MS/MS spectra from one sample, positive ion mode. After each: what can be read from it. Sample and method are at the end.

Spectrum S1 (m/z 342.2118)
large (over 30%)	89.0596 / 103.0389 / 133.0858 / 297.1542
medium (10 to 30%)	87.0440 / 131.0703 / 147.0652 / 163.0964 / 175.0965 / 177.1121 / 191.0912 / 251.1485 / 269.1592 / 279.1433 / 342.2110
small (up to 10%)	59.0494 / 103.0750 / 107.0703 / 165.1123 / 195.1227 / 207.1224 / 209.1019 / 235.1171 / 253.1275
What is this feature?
Tentatively CCOC(=O)COCCOCCOCCOCCOCCO or a related isomer (C14H28O8, [M+NH4]+). Eluted at 515 s.
Annotated peaks: 87.0440 C4H7O2+; 89.0596 C4H9O2+; 103.0389 C4H7O3+; 131.0703 C6H11O3+; 133.0858 C6H13O3+; 147.0652 C6H11O4+; 163.0964 C7H15O4+; 165.1123 C7H17O4+; 175.0965 C8H15O4+; 177.1121 C8H17O4+; 195.1227 C8H19O5+; 207.1224 C9H19O5+; 251.1485 C11H23O6+; 269.1592 C11H25O7+; 279.1433 C12H23O7+; 297.1542 C12H25O8+; 342.2110 C14H32NO8+ precursor
Chance of each structure for C14H28O8 [M+NH4]+: 0.42 CCOC(=O)COCCOCCOCCOCCOCCO; 0.58 not listed

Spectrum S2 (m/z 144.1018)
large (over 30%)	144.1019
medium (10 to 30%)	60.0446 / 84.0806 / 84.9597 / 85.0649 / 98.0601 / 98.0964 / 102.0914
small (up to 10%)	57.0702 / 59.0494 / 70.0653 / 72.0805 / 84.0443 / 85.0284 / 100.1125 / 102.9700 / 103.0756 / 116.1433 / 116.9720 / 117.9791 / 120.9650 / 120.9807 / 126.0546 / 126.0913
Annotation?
Composition C7H14NO2+; not identified further. Eluted at 513 s.
Annotated peaks: 57.0702 C4H9+; 59.0494 C3H7O+; 60.0446 C2H6NO+; 70.0653 C4H8N+; 72.0805 C4H10N+; 84.0443 C4H6NO+; 84.0806 C5H10N+; 85.0284 C4H5O2+; 85.0649 C5H9O+; 98.0601 C5H8NO+; 98.0964 C6H12N+; 100.1125 C6H14N+; 102.0914 C5H12NO+; 103.0756 C5H11O2+; 126.0913 C7H12NO+; 144.1019 C7H14NO2+ precursor

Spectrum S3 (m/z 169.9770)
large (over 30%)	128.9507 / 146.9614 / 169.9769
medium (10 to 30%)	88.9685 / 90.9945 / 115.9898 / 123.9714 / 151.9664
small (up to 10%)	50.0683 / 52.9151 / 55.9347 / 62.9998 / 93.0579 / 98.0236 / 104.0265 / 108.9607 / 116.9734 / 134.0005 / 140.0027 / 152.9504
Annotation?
Probably not a sample metabolite as such: iron adduct ion, FeC4H6N2O2+. Eluted at 513 s.

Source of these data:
Source: Homo sapiens
Method: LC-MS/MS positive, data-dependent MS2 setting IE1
Material: serum
Dataset: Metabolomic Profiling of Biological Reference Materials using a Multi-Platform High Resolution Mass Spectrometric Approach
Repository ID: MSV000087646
